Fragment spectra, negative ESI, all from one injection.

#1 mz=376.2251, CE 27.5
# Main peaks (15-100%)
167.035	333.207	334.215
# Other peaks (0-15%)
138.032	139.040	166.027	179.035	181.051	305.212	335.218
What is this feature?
Losses from the precursor: C2H2O to 334.215. By mass alone: 139.040 C7H7O3-. Ranked ion formulas (unconfirmed): C18H35NO5P- (90% of fragment height); C20H30N3O4- (90% of fragment height). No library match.

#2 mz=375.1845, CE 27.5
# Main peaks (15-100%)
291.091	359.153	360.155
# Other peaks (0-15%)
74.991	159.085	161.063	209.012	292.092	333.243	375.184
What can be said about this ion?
Ranked ion formulas (unconfirmed): C20H28N2O3P- (51% of fragment height); C21H28ClN2O2- (51% of fragment height). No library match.

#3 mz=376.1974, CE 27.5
# Main peaks (15-100%)
59.014 [C2H3O2-]	61.988	96.960
# Other peaks (0-15%)
60.017	132.078	211.134 [C12H19O3-]	217.002
What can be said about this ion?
Ion formula probably C17H30NO8-. (p = 0.85).

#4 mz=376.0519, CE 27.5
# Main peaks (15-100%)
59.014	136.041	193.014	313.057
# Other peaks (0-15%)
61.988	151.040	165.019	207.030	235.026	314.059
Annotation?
By mass alone: 165.019 C8H5O4-, 151.040 C8H7O3-, 59.014 C2H3O2-. No confident formula. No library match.

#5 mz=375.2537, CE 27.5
# Main peaks (15-100%)
59.014 [C2H3O2-]	217.003	233.154 [C15H21O2-]	261.149 [C16H21O3-]	275.165 [C17H23O3-]	357.243 [C23H33O3-]	375.254 [C23H35O4- precursor]
# Other peaks (0-15%)
174.992	245.154 [C16H21O2-]	275.201
Annotation?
Composition C23H35O4-; not identified further. (p = 1.00).

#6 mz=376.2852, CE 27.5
# Main peaks (15-100%)
124.017 [C6H4O3-•]	137.024 [C7H5O3-]	333.240	333.279 [C22H37O2-]	334.250	335.222	335.259 [C21H35O3-]
# Other peaks (0-15%)
59.014 [C2H3O2-]	138.032 [C7H6O3-•]	359.244
What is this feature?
Ion formula probably C23H38NO3-. (p = 0.63).

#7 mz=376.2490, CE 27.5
# Main peaks (15-100%)
81.035 [C5H5O-]	123.045 [C7H7O2-]	333.243 [C21H33O3-]
# Other peaks (0-15%)
62.903	64.973	334.247	374.120
Identity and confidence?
Ion formula probably C22H34NO4-. (p = 0.73).

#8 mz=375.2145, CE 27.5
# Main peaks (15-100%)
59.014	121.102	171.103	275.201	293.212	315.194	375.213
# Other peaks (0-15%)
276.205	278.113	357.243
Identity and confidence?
Losses from the precursor: C2H4O2 to 315.194. By mass alone: 171.103 C9H15O3-, 121.102 C9H13-, 59.014 C2H3O2-. No confident formula. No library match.

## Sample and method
Study organism: Ardisia japonica
Acquired on: Q Exactive
Dataset: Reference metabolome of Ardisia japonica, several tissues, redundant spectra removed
